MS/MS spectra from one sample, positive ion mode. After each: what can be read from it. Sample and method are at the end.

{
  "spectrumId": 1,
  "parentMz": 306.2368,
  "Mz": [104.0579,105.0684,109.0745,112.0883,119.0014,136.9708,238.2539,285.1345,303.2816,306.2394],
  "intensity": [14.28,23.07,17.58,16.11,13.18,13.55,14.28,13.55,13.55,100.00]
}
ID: Best ion formula, uncertain: C17H33NNaO2+. This ion alone may not settle the call. tR 623 s.

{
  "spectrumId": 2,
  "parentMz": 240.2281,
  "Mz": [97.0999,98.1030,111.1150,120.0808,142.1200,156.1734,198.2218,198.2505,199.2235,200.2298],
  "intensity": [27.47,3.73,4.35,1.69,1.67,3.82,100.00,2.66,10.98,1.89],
  "ann": ["C7H13+ (C8H17NO lost)","","C8H15+ (C7H15NO lost)","","","","C13H28N+ (C2H2O lost)","","",""]
}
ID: C15H30NO+; most likely C15H29NO as [M+H]+. No structure assigned. Estimated probability 0.73. tR 591 s.

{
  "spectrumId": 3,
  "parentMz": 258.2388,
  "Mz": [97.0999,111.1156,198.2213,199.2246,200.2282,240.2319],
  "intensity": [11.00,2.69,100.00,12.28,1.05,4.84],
  "ann": ["C7H13+ (C8H19NO2 lost)","","C13H28N+ (C2H4O2 lost)","","","C15H30NO+ (H2O lost)"]
}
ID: Best ion formula, uncertain: C15H32NO2+. This ion alone may not settle the call. Estimated probability 0.73. tR 592 s.

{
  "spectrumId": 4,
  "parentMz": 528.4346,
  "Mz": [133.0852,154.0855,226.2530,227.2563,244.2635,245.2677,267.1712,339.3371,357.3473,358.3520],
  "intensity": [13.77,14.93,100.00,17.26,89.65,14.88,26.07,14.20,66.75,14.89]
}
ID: Candidate ion formulas, none certain: C29H58N3O5+ (86% of fragment height). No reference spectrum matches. tR 715 s.

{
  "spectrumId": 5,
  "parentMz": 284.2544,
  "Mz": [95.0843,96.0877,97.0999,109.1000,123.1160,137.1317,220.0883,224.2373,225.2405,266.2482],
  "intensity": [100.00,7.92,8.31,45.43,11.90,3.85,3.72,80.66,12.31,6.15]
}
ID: Small ions: 97.0999 C7H13+. Candidate ion formulas, none certain: C17H34NO2+ (78% of fragment height). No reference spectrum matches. tR 633 s.

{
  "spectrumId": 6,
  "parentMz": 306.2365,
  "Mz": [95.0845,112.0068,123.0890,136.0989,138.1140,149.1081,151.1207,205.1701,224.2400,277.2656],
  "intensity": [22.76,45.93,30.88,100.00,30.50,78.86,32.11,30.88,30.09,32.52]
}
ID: Best ion formula, uncertain: C17H33NNaO2+. This ion alone may not settle the call. tR 618 s.

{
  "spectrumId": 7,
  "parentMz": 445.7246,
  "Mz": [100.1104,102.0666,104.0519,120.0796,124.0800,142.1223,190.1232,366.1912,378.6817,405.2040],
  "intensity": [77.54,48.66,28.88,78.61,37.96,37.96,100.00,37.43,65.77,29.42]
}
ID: Small ions: 100.1104 C6H14N+. No formula scored well. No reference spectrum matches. tR 573 s.

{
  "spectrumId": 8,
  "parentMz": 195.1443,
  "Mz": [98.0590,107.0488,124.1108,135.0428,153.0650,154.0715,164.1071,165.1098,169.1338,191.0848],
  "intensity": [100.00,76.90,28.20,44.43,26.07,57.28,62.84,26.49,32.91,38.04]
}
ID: No formula scored well. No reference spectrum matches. tR 637 s.

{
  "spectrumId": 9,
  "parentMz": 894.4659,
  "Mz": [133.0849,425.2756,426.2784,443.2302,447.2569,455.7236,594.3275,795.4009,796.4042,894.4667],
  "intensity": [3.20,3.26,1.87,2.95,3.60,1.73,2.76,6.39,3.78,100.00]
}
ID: C47H65N7NaO9+; most likely C47H65N7O9 as [M+Na]+. No structure assigned. Estimated probability 0.73. tR 581 s.

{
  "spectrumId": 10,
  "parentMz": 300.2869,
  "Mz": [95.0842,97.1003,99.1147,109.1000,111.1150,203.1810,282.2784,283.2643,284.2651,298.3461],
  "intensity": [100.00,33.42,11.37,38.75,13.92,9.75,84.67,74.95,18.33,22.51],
  "ann": ["C7H11+","C7H13+","C7H15+","C8H13+ (C10H25NO2 lost)","C8H15+ (C10H23NO2 lost)","","C18H36NO+ (H2O lost)","C18H35O2+ (NH3 lost)","",""]
}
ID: [M+H]+ of C18H37NO2; a weak lead is Palmitoylethanolamide, CCCCCCCCCCCCCCCC(=O)NCCO or something close to it. Likely class: Organonitrogen compounds. Estimated probability 0.69. tR 720 s.
Ranked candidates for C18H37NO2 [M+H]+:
- Palmitoylethanolamide, CCCCCCCCCCCCCCCC(=O)NCCO (69%)
- N-(3-hydroxypropyl)pentadecanamide, CCCCCCCCCCCCCCC(=O)NCCCO (16%)
- none of these (15%)

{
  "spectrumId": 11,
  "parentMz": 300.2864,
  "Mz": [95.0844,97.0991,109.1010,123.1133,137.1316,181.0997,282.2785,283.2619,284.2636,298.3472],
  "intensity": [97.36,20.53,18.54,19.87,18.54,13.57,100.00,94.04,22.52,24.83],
  "ann": ["C7H11+","C7H13+","C8H13+ (C10H25NO2 lost)","","C10H17+ (C8H21NO2 lost)","","C18H36NO+ (H2O lost)","C18H35O2+ (NH3 lost)","",""]
}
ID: [M+H]+ of C18H37NO2; a weak lead is Palmitoylethanolamide, CCCCCCCCCCCCCCCC(=O)NCCO or something close to it. Estimated probability 0.69. tR 718 s.
Ranked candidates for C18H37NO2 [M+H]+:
- Palmitoylethanolamide, CCCCCCCCCCCCCCCC(=O)NCCO (34%)
- none of these (66%)

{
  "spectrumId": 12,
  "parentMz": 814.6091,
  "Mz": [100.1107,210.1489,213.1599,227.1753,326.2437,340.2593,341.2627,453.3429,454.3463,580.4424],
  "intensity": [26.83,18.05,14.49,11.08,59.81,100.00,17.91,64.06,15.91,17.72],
  "ann": ["C6H14N+","C12H20NO2+","C11H21N2O2+","C12H23N2O2+","","","","","",""]
}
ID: Best ion formula, uncertain: C45H80N7O6+. Estimated probability 0.51. tR 543 s.

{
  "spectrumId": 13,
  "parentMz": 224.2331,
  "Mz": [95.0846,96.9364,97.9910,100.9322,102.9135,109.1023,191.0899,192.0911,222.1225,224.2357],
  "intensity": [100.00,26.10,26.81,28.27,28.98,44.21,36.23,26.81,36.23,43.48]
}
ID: Best ion formula, uncertain: C15H30N+. A better scan would help confirm this. Much of the strong signal is not assigned to this ion. tR 623 s.

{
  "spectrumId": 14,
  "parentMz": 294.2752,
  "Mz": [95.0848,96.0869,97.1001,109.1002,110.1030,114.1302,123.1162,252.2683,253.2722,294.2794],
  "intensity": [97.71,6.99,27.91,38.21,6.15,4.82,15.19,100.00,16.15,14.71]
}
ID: Candidate ion formulas, none certain: C19H36NO+ (84% of fragment height). If right, neutral C19H35NO, [M+H]+. If C19H36NO+: assigned ions: 252.2683 C17H34N+, 123.1162 C9H15+, 109.1002 C8H13+, 97.1001 C7H13+, 95.0848 C7H11+. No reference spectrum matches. tR 688 s.

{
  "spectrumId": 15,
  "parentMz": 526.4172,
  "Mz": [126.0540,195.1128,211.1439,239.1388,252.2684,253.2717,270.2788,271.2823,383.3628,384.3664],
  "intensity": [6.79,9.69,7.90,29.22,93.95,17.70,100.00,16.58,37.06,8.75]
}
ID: Candidate ion formulas, none certain: C29H56N3O5+ (91% of fragment height). If right, neutral C29H55N3O5, [M+H]+. If C29H56N3O5+: fragments: 270.2788 C17H36NO+, 252.2684 C17H34N+, 211.1439 C11H19N2O2+, 195.1128 C10H15N2O2+, 126.0540 C6H8NO2+. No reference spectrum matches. tR 693 s.

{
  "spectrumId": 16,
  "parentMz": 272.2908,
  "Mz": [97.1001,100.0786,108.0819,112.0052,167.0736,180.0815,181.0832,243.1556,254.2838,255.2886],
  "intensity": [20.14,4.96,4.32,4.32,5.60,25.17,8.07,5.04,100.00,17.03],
  "ann": ["C7H13+ (C10H25NO lost)","","","","","","","","C17H36N+ (H2O lost)",""]
}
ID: C17H38NO+; most likely C17H37NO as [M+H]+. No structure assigned. A better scan would help confirm this. Estimated probability 0.70. tR 608 s.

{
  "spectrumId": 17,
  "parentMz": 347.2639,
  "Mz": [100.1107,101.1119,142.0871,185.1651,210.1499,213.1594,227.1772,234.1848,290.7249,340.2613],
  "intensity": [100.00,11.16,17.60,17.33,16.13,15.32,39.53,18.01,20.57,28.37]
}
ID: Small ions: 142.0871 C7H12NO2+, 100.1107 C6H14N+. No formula scored well. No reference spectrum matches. tR 539 s.

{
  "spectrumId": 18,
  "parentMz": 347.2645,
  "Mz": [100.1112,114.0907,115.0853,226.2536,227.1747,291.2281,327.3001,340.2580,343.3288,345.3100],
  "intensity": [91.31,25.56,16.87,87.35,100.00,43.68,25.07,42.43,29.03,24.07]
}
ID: Small ions: 115.0853 C5H11N2O+, 100.1112 C6H14N+. Candidate ion formulas, none certain: C21H35N2O2+ (57% of fragment height). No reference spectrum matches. tR 544 s.

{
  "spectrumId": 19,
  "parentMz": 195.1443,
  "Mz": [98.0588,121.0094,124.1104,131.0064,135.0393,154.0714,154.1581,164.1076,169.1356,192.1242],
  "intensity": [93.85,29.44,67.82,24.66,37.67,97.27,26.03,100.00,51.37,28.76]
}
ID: No formula scored well. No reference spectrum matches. tR 641 s.

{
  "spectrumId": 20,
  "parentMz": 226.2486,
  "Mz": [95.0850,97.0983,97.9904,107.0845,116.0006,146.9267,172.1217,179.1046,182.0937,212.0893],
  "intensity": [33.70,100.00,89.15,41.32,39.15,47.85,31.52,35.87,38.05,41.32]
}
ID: Composition C15H32N+; not identified further. May be an in-source fragment. tR 674 s.

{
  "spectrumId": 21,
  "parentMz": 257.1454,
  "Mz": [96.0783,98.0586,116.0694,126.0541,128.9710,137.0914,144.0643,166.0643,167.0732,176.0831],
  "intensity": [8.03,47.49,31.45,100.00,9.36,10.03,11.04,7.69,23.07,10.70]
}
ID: Small ions: 116.0694 C5H10NO2+. Candidate ion formulas, none certain: C12H21N2O4+ (70% of fragment height). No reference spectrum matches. tR 697 s.

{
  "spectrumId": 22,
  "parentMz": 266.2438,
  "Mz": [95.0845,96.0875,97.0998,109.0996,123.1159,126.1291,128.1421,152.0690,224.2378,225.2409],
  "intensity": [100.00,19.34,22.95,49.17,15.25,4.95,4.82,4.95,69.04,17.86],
  "ann": ["C7H11+ (C10H21NO lost)","","C7H13+ (C10H19NO lost)","C8H13+ (C9H19NO lost)","C9H15+ (C8H17NO lost)","","C8H18N+ (C9H14O lost)","","C15H30N+ (C2H2O lost)",""]
}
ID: Best ion formula, uncertain: C17H32NO+. A better scan would help confirm this. Estimated probability 0.89. tR 633 s.

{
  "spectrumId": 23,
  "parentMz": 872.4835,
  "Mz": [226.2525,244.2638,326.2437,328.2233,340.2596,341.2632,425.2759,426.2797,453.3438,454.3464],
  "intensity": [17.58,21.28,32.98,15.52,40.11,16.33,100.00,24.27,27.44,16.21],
  "ann": ["C15H32N+","C15H34NO+","","","","","","","",""]
}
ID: C47H66N7O9+; most likely C47H65N7O9 as [M+H]+. No structure assigned. Likely class: Peptidomimetics. A better scan would help confirm this. Estimated probability 0.89. tR 546 s.

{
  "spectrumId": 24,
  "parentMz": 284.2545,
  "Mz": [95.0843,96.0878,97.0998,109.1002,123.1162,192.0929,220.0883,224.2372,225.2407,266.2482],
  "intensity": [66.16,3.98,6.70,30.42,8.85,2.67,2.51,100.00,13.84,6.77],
  "ann": ["C7H11+ (C10H23NO2 lost)","","C7H13+ (C10H21NO2 lost)","C8H13+ (C9H21NO2 lost)","C9H15+ (C8H19NO2 lost)","","","C15H30N+ (C2H4O2 lost)","","C17H32NO+ (H2O lost)"]
}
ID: Best ion formula, uncertain: C17H34NO2+. A better scan would help confirm this. Estimated probability 0.89. tR 622 s.

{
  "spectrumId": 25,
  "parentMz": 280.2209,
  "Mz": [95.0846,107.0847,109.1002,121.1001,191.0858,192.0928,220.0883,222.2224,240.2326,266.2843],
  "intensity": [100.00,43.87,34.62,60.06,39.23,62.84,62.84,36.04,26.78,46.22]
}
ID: No formula scored well. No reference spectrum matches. tR 595 s.

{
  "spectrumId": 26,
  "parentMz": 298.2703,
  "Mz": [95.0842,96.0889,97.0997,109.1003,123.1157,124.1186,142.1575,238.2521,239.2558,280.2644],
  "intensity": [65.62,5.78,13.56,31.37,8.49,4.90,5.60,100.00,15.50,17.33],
  "ann": ["C7H11+","","C7H13+","C8H13+ (C10H23NO2 lost)","C9H15+ (C9H21NO2 lost)","","C9H20N+ (C9H16O2 lost)","C16H32N+ (C2H4O2 lost)","","C18H34NO+ (H2O lost)"]
}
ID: C18H36NO2+; most likely C18H35NO2 as [M+H]+. No structure assigned. Estimated probability 0.72. tR 650 s.
Ranked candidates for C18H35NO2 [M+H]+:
- CC(=O)NCCCCCCCC=CCCCCCCCO (in silico) (12%)
- C=CCCCCCCCCCCCC(O)C(C)NC(C)=O (in silico) (3%)
- none of these (85%)

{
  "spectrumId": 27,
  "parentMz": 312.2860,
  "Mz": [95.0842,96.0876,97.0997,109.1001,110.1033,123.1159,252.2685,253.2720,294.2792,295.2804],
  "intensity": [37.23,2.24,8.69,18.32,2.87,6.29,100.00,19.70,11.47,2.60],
  "ann": ["C7H11+","","C7H13+","C8H13+","","C9H15+ (C10H23NO2 lost)","C17H34N+ (C2H4O2 lost)","","C19H36NO+ (H2O lost)",""]
}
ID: Composition C19H38NO2+; not identified further. A better scan would help confirm this. Estimated probability 0.90. tR 692 s.

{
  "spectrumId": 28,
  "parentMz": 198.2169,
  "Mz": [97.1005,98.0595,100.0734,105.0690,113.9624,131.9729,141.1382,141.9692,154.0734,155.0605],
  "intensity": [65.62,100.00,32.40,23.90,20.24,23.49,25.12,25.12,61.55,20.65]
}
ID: No formula scored well. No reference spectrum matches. tR 592 s.

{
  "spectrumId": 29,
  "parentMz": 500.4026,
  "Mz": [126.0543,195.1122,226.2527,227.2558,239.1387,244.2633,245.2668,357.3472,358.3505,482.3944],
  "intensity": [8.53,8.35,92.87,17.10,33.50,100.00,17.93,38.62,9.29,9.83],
  "ann": ["C6H8NO2+","C10H15N2O2+","C15H32N+","","C12H19N2O3+","C15H34NO+","","","","C27H52N3O4+ (H2O lost)"]
}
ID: Best ion formula, uncertain: C27H54N3O5+. Estimated probability 0.61. tR 683 s.

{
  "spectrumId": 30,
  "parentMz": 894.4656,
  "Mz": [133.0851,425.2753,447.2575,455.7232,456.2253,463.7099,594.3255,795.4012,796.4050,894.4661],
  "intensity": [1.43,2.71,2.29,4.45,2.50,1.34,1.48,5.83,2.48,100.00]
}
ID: C47H65N7NaO9+; most likely C47H65N7O9 as [M+Na]+. No structure assigned. Estimated probability 0.76. tR 591 s.

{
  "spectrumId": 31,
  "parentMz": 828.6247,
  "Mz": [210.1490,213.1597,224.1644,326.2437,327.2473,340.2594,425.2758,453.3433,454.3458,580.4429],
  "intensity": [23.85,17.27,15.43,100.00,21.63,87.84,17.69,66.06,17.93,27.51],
  "ann": ["C12H20NO2+","C11H21N2O2+","C13H22NO2+","","","","","","",""]
}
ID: Best ion formula, uncertain: C46H82N7O6+. Estimated probability 0.51. tR 561 s.

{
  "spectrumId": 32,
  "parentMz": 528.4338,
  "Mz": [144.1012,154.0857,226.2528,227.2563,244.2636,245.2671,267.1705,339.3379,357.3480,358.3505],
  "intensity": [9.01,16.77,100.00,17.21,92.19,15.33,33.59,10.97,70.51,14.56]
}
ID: Candidate ion formulas, none certain: C29H58N3O5+ (87% of fragment height). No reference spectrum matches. tR 716 s.

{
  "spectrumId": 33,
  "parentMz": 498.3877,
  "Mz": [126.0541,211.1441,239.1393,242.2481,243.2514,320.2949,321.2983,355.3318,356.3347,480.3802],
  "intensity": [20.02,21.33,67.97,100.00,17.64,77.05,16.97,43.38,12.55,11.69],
  "ann": ["C6H8NO2+","C11H19N2O2+","","C15H32NO+","","C21H38NO+ (C6H14N2O4 lost)","","","","C27H50N3O4+ (H2O lost)"]
}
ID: Best ion formula, uncertain: C27H52N3O5+. Estimated probability 0.60. tR 644 s.

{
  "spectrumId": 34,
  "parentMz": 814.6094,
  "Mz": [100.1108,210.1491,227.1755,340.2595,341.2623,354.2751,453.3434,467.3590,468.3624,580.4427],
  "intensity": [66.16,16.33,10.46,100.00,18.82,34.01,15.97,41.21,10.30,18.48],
  "ann": ["C6H14N+","C12H20NO2+","","","","","","","",""]
}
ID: Best ion formula, uncertain: C45H80N7O6+. Estimated probability 0.54. tR 537 s.

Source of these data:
Organism or sample type: Photorhabdus or Xenorhabdus
Acquired on: impact
Preparation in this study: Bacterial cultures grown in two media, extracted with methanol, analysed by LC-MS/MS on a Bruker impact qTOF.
Run details: method: Bruker impact qTOF LC-MS/MS; extract: methanol; material: bacterial culture extract
Dataset: PhotoXeno Thai screen
Keywords: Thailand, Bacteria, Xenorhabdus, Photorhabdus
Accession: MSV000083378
